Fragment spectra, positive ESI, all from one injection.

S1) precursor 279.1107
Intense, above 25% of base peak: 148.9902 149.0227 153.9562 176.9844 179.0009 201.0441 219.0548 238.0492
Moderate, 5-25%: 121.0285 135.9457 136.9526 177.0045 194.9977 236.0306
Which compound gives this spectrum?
Likely metal adduct ion. tR 0.3 min.

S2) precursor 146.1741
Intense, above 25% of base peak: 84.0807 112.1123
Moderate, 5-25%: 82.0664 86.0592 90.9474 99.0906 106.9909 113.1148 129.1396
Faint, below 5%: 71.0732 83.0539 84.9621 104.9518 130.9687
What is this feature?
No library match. Formula: undetermined. tR 0.5 min.

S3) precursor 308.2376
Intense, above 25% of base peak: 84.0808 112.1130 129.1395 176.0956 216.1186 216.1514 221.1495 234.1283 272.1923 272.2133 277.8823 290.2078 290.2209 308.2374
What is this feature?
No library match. Formula: undetermined. Neutral losses: 2 H2O to 272.2133. By mass alone: 129.1395 C7H17N2+, 112.1130 C7H14N+, 84.0808 C5H10N+. Commonly read as 84.0808 (lysine or pipecolate immonium), though other structures fit. tR 0.5 min.

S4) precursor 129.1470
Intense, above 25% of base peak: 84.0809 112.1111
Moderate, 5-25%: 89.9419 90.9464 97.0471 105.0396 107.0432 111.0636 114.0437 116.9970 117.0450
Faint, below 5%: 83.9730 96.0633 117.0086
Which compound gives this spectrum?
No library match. Formula: undetermined. tR 0.5 min.

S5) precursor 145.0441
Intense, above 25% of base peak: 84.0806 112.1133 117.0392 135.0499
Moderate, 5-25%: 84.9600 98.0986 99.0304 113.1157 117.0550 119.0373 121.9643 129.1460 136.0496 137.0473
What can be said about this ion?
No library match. Formula: undetermined. tR 0.6 min.

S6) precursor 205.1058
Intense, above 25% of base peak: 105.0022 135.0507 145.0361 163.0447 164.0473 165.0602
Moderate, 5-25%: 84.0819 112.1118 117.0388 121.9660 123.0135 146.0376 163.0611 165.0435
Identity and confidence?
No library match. Formula: undetermined. By mass alone: 112.1118 C7H14N+, 84.0819 C5H10N+. Commonly read as 84.0819 (lysine or pipecolate immonium), though other structures fit. tR 0.6 min.

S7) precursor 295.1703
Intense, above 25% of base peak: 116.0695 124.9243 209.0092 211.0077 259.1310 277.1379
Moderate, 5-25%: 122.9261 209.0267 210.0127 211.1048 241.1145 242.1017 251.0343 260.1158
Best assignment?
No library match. Formula: undetermined. By mass alone: 116.0695 C5H10NO2+. tR 0.6 min.

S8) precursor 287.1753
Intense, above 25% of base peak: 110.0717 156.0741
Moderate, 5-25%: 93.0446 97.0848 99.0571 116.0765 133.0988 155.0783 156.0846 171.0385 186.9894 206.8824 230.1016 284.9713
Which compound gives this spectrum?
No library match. Formula: undetermined. By mass alone: 99.0571 C4H7N2O+. tR 0.7 min.
